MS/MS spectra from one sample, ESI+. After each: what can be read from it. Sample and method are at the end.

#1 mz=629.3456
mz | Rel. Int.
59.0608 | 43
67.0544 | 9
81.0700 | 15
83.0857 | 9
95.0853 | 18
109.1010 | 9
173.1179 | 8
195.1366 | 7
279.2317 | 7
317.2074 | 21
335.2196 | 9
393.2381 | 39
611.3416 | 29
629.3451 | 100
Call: Low-mass fragments fit 173.1179 C9H17O3+, 109.1010 C8H13+, 95.0853 C7H11+, 83.0857 C6H11+, 81.0700 C6H9+, 67.0544 C5H7+, 59.0608 C2H7N2+. Retention time: 5.5 min.

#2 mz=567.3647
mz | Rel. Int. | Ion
59.0607 | 2 | 
67.0545 | 2 | C5H7+
81.0700 | 3 | C6H9+
93.0697 | 2 | C7H9+
95.0855 | 3 | C7H11+
101.0708 | 6 | 
109.1013 | 3 | C8H13+
119.0854 | 3 | C9H11+
121.1012 | 2 | C9H13+
163.1105 | 2 | 
211.1495 | 2 | 
315.1955 | 3 | C20H27O3+
375.2509 | 27 | 
567.3659 | 100 | C33H52NaO6+ (precursor)
Call: Ion C33H52NaO6+, likely [M+Na]+ of C33H52O6; structure open. Another ion of the same compound would help confirm this. Estimated probability 0.87. Retention time: 5.0 min.

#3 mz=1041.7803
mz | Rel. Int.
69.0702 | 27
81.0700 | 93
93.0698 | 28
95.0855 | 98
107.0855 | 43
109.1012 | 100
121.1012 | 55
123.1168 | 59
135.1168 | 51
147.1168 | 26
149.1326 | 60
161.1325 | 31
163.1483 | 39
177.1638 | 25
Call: Low-mass fragments fit 163.1483 C12H19+, 161.1325 C12H17+, 149.1326 C11H17+, 147.1168 C11H15+, 135.1168 C10H15+, 123.1168 C9H15+, 121.1012 C9H13+, 109.1012 C8H13+, 107.0855 C8H11+, 95.0855 C7H11+, 93.0698 C7H9+, 81.0700 C6H9+, 69.0702 C5H9+. Retention time: 4.7 min.

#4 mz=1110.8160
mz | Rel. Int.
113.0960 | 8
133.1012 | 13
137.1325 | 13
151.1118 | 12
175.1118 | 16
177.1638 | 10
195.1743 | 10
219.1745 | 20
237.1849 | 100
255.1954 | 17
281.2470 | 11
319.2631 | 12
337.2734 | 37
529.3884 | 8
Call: Low-mass fragments fit 137.1325 C10H17+, 133.1012 C10H13+. Retention time: 5.2 min.

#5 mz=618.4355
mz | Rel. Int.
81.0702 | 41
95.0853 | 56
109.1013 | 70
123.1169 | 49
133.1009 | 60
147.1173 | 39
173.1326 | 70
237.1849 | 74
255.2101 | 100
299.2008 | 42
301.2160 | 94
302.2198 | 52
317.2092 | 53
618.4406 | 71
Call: Low-mass fragments fit 173.1326 C13H17+, 147.1173 C11H15+, 133.1009 C10H13+, 123.1169 C9H15+, 109.1013 C8H13+, 95.0853 C7H11+, 81.0702 C6H9+. Retention time: 5.4 min.

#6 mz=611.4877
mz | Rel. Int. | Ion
67.0546 | 35 | C5H7+
69.0701 | 15 | C5H9+
81.0700 | 67 | C6H9+
93.0702 | 18 | C7H9+
95.0855 | 72 | C7H11+
107.0857 | 15 | C8H11+
109.1013 | 45 | C8H13+
121.1012 | 25 | C9H13+
123.1168 | 32 | C9H15+
133.1011 | 16 | C10H13+
135.1168 | 20 | C10H15+
261.2213 | 29 | C18H29O+
279.2314 | 100 | C18H31O2+
297.2423 | 34 | C18H33O3+
Call: Ion formula probably C36H67O7+. Estimated probability 0.77. Retention time: 5.2 min.
Candidates for C36H68O8 [M+H-H2O]+, with the chance of each: CCCCCC=CCC(O)C(O)CCCCCCCC(=O)OC(CCCCCCCC(=O)O)C(O)CCCCCCCCO (in silico): 0.07; CCCCCC=CCC(O)C(O)CCCCCCCC(=O)OC(CCCCCCCC(=O)O)C(O)CC(O)CCCCCC (in silico): 0.06; not listed: 0.87

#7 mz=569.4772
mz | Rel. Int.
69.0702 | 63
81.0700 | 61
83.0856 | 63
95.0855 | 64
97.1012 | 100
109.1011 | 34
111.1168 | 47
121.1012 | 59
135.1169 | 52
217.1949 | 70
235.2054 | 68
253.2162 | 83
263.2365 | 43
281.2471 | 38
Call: Candidate ion formulas, none certain: C34H65O6+ (score 0.75, explains 100%). The first would be C34H64O6 as [M+H]+. Under C34H65O6+: fragment formulas: 281.2471 C18H33O2+, 263.2365 C18H31O+, 253.2162 C16H29O2+, 235.2054 C16H27O+, 217.1949 C16H25+, 135.1169 C10H15+, 121.1012 C9H13+, 111.1168 C8H15+, 109.1011 C8H13+, 97.1012 C7H13+, 95.0855 C7H11+, 83.0856 C6H11+, 81.0700 C6H9+, 69.0702 C5H9+. Retention time: 5.5 min.

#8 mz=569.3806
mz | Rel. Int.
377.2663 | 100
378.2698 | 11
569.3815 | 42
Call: Ion formula C33H54NaO6+; adduct and structure open. Another ion of the same compound would help confirm this. Estimated probability 0.91. Retention time: 4.8 min.

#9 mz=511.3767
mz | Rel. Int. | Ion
95.0856 | 54 | C7H11+
109.1014 | 27 | C8H13+
113.0961 | 39 | C7H13O+
121.0649 | 100 | C8H9O+
121.1012 | 21 | C9H13+
133.1010 | 39 | C10H13+
137.1327 | 39 | C10H17+
141.0911 | 24 | C8H13O2+
151.1113 | 29 | C10H15O+
161.0962 | 53 | C11H13O+
175.1118 | 84 | C12H15O+
203.1432 | 33 | C14H19O+
219.1741 | 31 | C15H23O+
237.1848 | 85 | C15H25O2+
Call: Ion formula probably C33H51O4+. Estimated probability 0.90. Retention time: 5.2 min.

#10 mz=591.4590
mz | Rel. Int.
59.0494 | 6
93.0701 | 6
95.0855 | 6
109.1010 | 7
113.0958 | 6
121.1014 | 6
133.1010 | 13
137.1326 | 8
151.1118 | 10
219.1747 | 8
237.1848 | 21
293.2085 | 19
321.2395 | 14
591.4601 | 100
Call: Low-mass fragments fit 137.1326 C10H17+, 133.1010 C10H13+, 121.1014 C9H13+, 109.1010 C8H13+, 95.0855 C7H11+, 93.0701 C7H9+, 59.0494 C3H7O+. Candidate ion formulas, none certain: C34H64NaO6+ (score 0.12, explains 100%). Retention time: 5.5 min.

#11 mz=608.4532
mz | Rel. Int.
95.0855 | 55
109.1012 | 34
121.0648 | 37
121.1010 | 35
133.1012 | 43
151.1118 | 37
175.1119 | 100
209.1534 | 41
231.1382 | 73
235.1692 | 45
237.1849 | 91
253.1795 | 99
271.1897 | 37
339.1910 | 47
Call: Low-mass fragments fit 133.1012 C10H13+, 121.1010 C9H13+, 109.1012 C8H13+, 95.0855 C7H11+. Candidate ion formulas, none certain: C35H62NO7+ (score 0.28, explains 95%); C32H66NO7S+ (score 0.21, explains 95%). Retention time: 4.6 min.

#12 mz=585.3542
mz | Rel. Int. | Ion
57.0703 | 3 | C4H9+
59.0496 | 2 | 
67.0546 | 1 | 
71.0857 | 3 | C5H11+
73.0287 | 8 | C3H5O2+
89.0598 | 6 | 
109.1011 | 1 | 
133.0859 | 4 | 
154.1229 | 1 | 
172.1335 | 1 | 
393.2398 | 49 | C21H38KO4+ (loss of C12H16O2)
394.2439 | 4 | 
485.3023 | 1 | 
585.3553 | 100 | C33H54KO6+ (precursor)
Call: Ion formula probably C33H54KO6+. Another ion of the same compound would help confirm this. Estimated probability 0.82. Retention time: 5.2 min.

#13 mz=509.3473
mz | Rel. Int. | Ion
57.0704 | 9 | C4H9+
71.0857 | 10 | C5H11+
81.0701 | 13 | C6H9+
93.0698 | 9 | C7H9+
95.0855 | 14 | C7H11+
97.1011 | 11 | C7H13+
107.0856 | 11 | C8H11+
109.1011 | 12 | C8H13+
121.1010 | 10 | C9H13+
135.1169 | 9 | C10H15+
179.0706 | 15 | C10H11O3+
211.0941 | 11 | C9H16NaO4+
457.2931 | 9 | 
509.3445 | 100 | C27H50NaO7+ (precursor)
Call: Ion C27H50NaO7+, likely [M+Na]+ of C27H50O7; structure open. Another ion of the same compound would help confirm this. Estimated probability 0.74. Retention time: 4.7 min.

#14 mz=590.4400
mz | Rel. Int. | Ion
67.0545 | 70 | C5H7+
69.0701 | 43 | C5H9+
81.0699 | 91 | C6H9+
93.0699 | 52 | C7H9+
95.0855 | 100 | C7H11+
97.1012 | 64 | C7H13+
107.0853 | 50 | C8H11+
109.1012 | 65 | C8H13+
121.1013 | 65 | C9H13+
133.1011 | 48 | C10H13+
135.1165 | 60 | C10H15+
191.1066 | 48 | C12H15O2+
237.1853 | 42 | C15H25O2+
277.2161 | 45 | C18H29O2+
Call: Ion C35H60NO6+, likely [M+NH4]+ of C35H56O6; structure open. Estimated probability 0.71. Retention time: 5.1 min.

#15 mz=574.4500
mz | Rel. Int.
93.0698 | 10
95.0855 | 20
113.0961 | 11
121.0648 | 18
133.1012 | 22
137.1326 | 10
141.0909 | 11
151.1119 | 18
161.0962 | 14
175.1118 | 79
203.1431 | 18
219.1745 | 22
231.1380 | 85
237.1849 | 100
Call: Candidate ion formulas, none certain: C32H64NO5S+ (score 0.51, explains 100%). Under C32H64NO5S+: peaks explained: 237.1849 C15H25O2+, 231.1380 C15H19O2+, 219.1745 C15H23O+, 203.1431 C14H19O+, 175.1118 C12H15O+, 161.0962 C11H13O+, 151.1119 C10H15O+, 141.0909 C8H13O2+, 137.1326 C10H17+, 133.1012 C10H13+, 121.0648 C8H9O+, 113.0961 C7H13O+, 95.0855 C7H11+, 93.0698 C7H9+. Retention time: 5.3 min.

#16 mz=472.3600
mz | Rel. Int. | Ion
59.0608 | 17 | 
81.0701 | 9 | C6H9+
95.0855 | 13 | C7H11+
107.0855 | 9 | C8H11+
109.1012 | 12 | C8H13+
111.0804 | 11 | C7H11O+
121.1011 | 9 | C9H13+
123.1166 | 10 | C9H15+
133.1011 | 28 | C10H13+
151.1118 | 29 | C10H15O+
179.1428 | 12 | C12H19O+
219.1745 | 37 | C15H23O+
237.1849 | 100 | C15H25O2+
255.1953 | 72 | C15H27O3+
Call: Ion C26H50NO6+, likely [M+NH4]+ of C26H46O6; structure open. A better scan would help confirm this. Estimated probability 0.71. Retention time: 4.9 min.

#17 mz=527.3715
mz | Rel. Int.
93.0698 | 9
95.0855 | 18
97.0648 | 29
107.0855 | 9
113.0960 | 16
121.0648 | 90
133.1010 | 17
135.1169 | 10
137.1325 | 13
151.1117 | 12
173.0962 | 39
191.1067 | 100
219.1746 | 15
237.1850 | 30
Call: Candidate ion formulas, none certain: C33H51O5+ (score 0.76, explains 100%). Under C33H51O5+: main product ions: 237.1850 C15H25O2+, 219.1746 C15H23O+, 191.1067 C12H15O2+, 173.0962 C12H13O+, 151.1117 C10H15O+, 137.1325 C10H17+, 135.1169 C10H15+, 133.1010 C10H13+, 121.0648 C8H9O+, 113.0960 C7H13O+, 107.0855 C8H11+, 97.0648 C6H9O+, 95.0855 C7H11+, 93.0698 C7H9+. Retention time: 4.6 min.

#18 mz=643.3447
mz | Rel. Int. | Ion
81.0702 | 6 | C6H9+
95.0854 | 5 | C7H11+
109.1014 | 3 | 
263.1597 | 3 | 
277.2162 | 7 | C18H29O2+
295.2266 | 3 | 
345.2409 | 8 | 
347.2197 | 5 | 
389.2296 | 21 | C21H34NaO5+
407.2405 | 100 | 
408.2438 | 8 | 
607.3228 | 9 | 
625.3345 | 13 | C34H50NaO9+ (loss of H2O)
643.3420 | 48 | C34H52NaO10+ (precursor)
Call: Ion formula probably C34H52NaO10+. Estimated probability 0.79. Retention time: 4.7 min.

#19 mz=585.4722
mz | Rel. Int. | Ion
67.0545 | 24 | C5H7+
69.0701 | 12 | C5H9+
81.0700 | 47 | C6H9+
95.0855 | 45 | C7H11+
97.1008 | 16 | C7H13+
107.0855 | 13 | C8H11+
109.1012 | 34 | C8H13+
121.1011 | 17 | C9H13+
123.1170 | 21 | C9H15+
135.1169 | 18 | C10H15+
161.1323 | 13 | C12H17+
261.2211 | 28 | C18H29O+
279.2313 | 100 | C18H31O2+
297.2420 | 41 | C18H33O3+
Call: Ion formula probably C34H65O7+. Retention time: 4.9 min.

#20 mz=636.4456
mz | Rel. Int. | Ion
95.0855 | 12 | C7H11+
113.0960 | 18 | C7H13O+
133.1011 | 32 | C10H13+
137.1324 | 22 | C10H17+
151.1117 | 23 | C10H15O+
177.1638 | 16 | C13H21+
195.1742 | 15 | C13H23O+
219.1744 | 32 | C15H23O+
237.1848 | 100 | C15H25O2+
281.2469 | 12 | C18H33O2+
319.2629 | 17 | C21H35O2+
337.2733 | 22 | C21H37O3+
377.2664 | 45 | C23H37O4+
378.2697 | 21 | 
Call: Ion formula probably C36H62NO8+. Estimated probability 0.54. Retention time: 5.5 min.

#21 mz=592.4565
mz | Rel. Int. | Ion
95.0855 | 12 | C7H11+
113.0961 | 12 | C7H13O+
133.1011 | 21 | C10H13+
137.1325 | 18 | C10H17+
151.1118 | 18 | C10H15O+
175.1118 | 17 | C12H15O+
177.1638 | 12 | C13H21+
195.1743 | 13 | C13H23O+
219.1745 | 24 | C15H23O+
237.1849 | 100 | C15H25O2+
255.1952 | 11 | C15H27O3+
281.2468 | 14 | C18H33O2+
319.2629 | 13 | C21H35O2+
337.2736 | 23 | C21H37O3+
Call: Ion C35H62NO6+, likely [M+NH4]+ of C35H58O6; structure open. Estimated probability 0.78. Retention time: 5.2 min.

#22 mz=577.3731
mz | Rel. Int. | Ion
111.0440 | 21 | C6H7O2+
121.1011 | 9 | C9H13+
133.1011 | 10 | C10H13+
151.1118 | 23 | C10H15O+
161.1325 | 12 | C12H17+
175.1118 | 16 | C12H15O+
189.1274 | 9 | C13H17O+
203.1431 | 17 | C14H19O+
209.1172 | 84 | C12H17O3+
221.1537 | 13 | C14H21O2+
231.1379 | 26 | C15H19O2+
249.1483 | 37 | C15H21O3+
267.1588 | 100 | C15H23O4+
285.1691 | 17 | C15H25O5+
Call: Ion formula probably C33H53O8+. Estimated probability 0.53. Retention time: 4.6 min.

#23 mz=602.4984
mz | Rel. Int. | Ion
67.0546 | 12 | C5H7+
69.0703 | 8 | C5H9+
71.0859 | 8 | C5H11+
81.0700 | 18 | C6H9+
89.0599 | 11 | 
95.0856 | 15 | C7H11+
97.1011 | 10 | C7H13+
103.0389 | 16 | C4H7O3+
105.0699 | 100 | C8H9+
106.0732 | 8 | 
107.0854 | 9 | C8H11+
109.1011 | 16 | C8H13+
123.1171 | 8 | C9H15+
279.2314 | 21 | C18H31O2+
Call: Ion C34H68NO7+, likely [M+NH4]+ of C34H64O7; structure open. Estimated probability 0.87. Retention time: 4.9 min.

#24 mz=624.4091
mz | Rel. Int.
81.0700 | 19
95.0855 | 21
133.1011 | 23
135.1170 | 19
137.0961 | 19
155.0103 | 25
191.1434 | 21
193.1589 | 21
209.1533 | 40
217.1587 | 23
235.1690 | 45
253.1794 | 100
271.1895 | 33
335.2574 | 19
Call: Candidate ion formulas, none certain: C34H58NO9+ (score 0.59, explains 95%). The first would be C34H54O9 as [M+NH4]+. Under C34H58NO9+: peaks explained: 335.2574 C21H35O3+, 271.1895 C15H27O4+, 253.1794 C15H25O3+, 235.1690 C15H23O2+, 217.1587 C15H21O+, 209.1533 C13H21O2+, 193.1589 C13H21O+, 191.1434 C13H19O+, 137.0961 C9H13O+, 135.1170 C10H15+, 133.1011 C10H13+, 95.0855 C7H11+, 81.0700 C6H9+. Retention time: 5.0 min.

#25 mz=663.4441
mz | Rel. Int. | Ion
105.0699 | 18 | C8H9+
191.1047 | 27 | C10H16NaO2+
195.0994 | 44 | C9H16NaO3+
209.1149 | 58 | C10H18NaO3+
221.1151 | 20 | C11H18NaO3+
249.1096 | 37 | C12H18NaO4+
251.1250 | 37 | C12H20NaO4+
263.1250 | 100 | C13H20NaO4+
281.1357 | 74 | C13H22NaO5+
315.1949 | 17 | 
333.2043 | 19 | 
335.2181 | 29 | C18H32NaO4+
351.2149 | 45 | 
663.4442 | 57 | C36H64NaO9+ (precursor)
Call: Ion C36H64NaO9+, likely [M+Na]+ of C36H64O9; structure open. Estimated probability 0.75. Retention time: 4.8 min.

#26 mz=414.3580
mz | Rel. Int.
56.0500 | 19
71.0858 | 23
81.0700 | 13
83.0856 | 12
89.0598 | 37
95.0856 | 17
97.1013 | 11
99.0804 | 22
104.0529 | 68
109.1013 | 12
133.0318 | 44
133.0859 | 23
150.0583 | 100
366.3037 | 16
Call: Ion formula probably C24H48NO4+. A better scan would help confirm this. Retention time: 5.5 min.

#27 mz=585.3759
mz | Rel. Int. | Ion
89.0596 | 3 | 
95.0856 | 2 | 
349.2350 | 12 | C19H34NaO4+
377.2664 | 100 | 
378.2694 | 9 | 
393.2612 | 79 | 
394.2642 | 7 | 
541.3510 | 2 | 
585.3762 | 64 | C33H54NaO7+ (precursor)
Call: Ion formula probably C33H54NaO7+. Estimated probability 0.71. Retention time: 4.6 min.

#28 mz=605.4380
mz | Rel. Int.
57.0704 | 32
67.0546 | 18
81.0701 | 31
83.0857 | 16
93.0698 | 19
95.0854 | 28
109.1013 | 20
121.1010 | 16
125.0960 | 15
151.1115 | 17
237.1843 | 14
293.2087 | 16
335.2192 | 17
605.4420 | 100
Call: Low-mass fragments fit 121.1010 C9H13+, 109.1013 C8H13+, 95.0854 C7H11+, 93.0698 C7H9+, 83.0857 C6H11+, 81.0701 C6H9+, 67.0546 C5H7+, 57.0704 C4H9+. Retention time: 5.3 min.

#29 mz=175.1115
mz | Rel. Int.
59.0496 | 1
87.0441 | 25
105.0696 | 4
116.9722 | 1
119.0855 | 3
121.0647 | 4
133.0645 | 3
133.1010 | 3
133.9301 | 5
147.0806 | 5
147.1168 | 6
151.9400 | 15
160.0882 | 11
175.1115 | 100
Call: Ion formula probably C12H15O+. Retention time: 5.2 min.

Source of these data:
Source given for the study: environmental samples
Instrument: Q Exactive
Preparation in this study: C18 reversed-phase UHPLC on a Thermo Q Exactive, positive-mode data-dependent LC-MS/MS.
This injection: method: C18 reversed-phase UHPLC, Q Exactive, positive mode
Title: EMP 500 Metabolomics
